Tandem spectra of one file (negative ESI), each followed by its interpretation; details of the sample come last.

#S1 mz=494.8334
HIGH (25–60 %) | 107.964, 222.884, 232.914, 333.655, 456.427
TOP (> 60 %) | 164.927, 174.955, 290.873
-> Reads as inorganic or metal-containing ion. The spectrum may be mixed. Elutes at 14.3 min. Energy setting: 35.

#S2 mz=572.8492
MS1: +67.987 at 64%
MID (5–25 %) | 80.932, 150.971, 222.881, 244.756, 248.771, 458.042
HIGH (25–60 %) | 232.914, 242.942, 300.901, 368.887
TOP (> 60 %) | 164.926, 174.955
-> Reads as inorganic or metal-containing ion. Elutes at 14.3 min. Energy setting: 35.

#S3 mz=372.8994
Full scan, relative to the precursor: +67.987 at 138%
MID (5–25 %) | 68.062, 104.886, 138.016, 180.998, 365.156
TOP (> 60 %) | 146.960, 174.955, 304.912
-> Reads as inorganic or metal-containing ion. Elutes at 14.3 min. Energy setting: 35.

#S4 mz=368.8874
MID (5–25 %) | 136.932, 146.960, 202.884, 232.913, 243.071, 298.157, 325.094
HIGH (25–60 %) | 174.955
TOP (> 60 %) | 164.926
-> Reads as inorganic or metal-containing ion. The spectrum may be mixed. Elutes at 14.3 min. Energy setting: 35.

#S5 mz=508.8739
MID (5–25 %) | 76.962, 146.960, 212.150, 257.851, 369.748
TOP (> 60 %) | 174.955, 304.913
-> Reads as inorganic or metal-containing ion. The spectrum may be mixed. Elutes at 14.2 min. Energy setting: 35.

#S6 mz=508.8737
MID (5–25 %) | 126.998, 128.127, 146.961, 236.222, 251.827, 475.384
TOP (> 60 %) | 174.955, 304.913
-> Reads as inorganic or metal-containing ion. The spectrum may be mixed. Elutes at 14.3 min. Energy setting: 35.

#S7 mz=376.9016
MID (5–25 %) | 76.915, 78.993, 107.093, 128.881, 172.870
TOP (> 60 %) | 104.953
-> Reads as inorganic or metal-containing ion. The spectrum may be mixed. Elutes at 14.3 min. Energy setting: 35.

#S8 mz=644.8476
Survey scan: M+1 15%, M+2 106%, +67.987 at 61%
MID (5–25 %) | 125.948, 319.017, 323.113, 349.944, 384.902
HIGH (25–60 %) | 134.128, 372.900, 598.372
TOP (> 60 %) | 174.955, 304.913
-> Reads as inorganic or metal-containing ion. Elutes at 14.2 min. Energy setting: 35.

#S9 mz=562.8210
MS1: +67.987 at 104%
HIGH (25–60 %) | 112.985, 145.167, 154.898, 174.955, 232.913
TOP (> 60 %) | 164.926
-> Reads as inorganic or metal-containing ion. Elutes at 14.3 min. Energy setting: 35.

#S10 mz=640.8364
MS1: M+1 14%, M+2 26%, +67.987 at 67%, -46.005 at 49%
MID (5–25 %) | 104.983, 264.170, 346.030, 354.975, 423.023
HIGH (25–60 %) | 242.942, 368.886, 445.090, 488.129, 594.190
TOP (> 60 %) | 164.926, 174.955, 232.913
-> Reads as inorganic or metal-containing ion. Elutes at 14.3 min. Energy setting: 35.

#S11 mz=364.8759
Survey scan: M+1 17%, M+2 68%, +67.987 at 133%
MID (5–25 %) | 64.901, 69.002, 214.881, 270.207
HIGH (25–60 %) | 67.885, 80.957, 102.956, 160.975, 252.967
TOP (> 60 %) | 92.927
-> Reads as inorganic or metal-containing ion. Elutes at 14.3 min. Energy setting: 35.

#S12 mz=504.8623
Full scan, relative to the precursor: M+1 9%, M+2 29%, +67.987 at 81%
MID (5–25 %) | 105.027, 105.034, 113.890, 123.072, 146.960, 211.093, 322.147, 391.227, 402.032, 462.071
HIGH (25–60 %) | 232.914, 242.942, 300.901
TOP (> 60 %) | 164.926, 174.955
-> Reads as inorganic or metal-containing ion. Elutes at 14.3 min. Energy setting: 35.

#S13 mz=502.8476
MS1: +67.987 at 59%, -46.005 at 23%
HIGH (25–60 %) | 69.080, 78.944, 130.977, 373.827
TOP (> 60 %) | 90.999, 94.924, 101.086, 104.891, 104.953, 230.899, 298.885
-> Reads as inorganic or metal-containing ion. Elutes at 14.3 min. Energy setting: 35.

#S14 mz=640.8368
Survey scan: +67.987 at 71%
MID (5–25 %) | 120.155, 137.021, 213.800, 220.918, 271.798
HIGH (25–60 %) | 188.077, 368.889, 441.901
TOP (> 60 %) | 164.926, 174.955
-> Reads as inorganic or metal-containing ion. Elutes at 14.3 min. Energy setting: 35.

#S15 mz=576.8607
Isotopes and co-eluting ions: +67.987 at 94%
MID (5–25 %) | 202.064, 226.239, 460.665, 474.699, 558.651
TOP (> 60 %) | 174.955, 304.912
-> Reads as inorganic or metal-containing ion. Elutes at 14.3 min. Energy setting: 35.

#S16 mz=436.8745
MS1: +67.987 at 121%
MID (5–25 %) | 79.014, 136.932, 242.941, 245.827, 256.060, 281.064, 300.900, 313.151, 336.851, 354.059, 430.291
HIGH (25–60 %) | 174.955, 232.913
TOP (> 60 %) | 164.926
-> Reads as inorganic or metal-containing ion. Elutes at 14.2 min. Energy setting: 35.

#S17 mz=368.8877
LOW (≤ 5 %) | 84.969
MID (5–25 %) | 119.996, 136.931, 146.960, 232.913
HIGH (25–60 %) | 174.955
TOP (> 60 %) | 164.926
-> Reads as inorganic or metal-containing ion. The spectrum may be mixed. Elutes at 14.3 min. Energy setting: 35.

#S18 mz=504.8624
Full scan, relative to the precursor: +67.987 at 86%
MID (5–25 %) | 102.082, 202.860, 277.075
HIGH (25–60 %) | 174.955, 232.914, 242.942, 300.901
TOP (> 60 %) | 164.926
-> Reads as inorganic or metal-containing ion. Elutes at 14.3 min. Energy setting: 35.

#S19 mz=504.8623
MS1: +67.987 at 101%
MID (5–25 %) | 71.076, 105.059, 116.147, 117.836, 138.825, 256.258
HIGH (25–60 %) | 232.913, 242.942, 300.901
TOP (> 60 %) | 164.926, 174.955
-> Reads as inorganic or metal-containing ion. Elutes at 14.3 min. Energy setting: 35.

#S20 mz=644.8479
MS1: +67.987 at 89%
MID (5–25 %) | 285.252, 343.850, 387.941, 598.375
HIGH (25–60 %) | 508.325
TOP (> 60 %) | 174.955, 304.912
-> Reads as inorganic or metal-containing ion. Elutes at 14.3 min. Energy setting: 35.

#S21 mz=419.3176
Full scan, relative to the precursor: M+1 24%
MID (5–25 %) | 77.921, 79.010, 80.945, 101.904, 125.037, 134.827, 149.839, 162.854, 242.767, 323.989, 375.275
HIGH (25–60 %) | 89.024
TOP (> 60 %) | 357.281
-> Tentative formulas, best first: C26H43O4- (26% of fragment height). Elutes at 14.2 min. Energy setting: 35.

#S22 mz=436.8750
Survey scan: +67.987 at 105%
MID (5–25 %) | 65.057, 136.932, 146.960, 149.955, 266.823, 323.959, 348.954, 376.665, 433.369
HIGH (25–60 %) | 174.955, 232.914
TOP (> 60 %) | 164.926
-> Reads as inorganic or metal-containing ion. Elutes at 14.3 min. Energy setting: 35.

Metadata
Sample origin: Homo sapiens
Acquired on: Obitrap ID-X Tribrid
Material: tibial bone
Decomposition stage: Fresh
Time: 2-10 days (fresh, pre-placement)
Clinical group: deceased body donor
Method: HILIC, negative ESI, metabolomics
Project: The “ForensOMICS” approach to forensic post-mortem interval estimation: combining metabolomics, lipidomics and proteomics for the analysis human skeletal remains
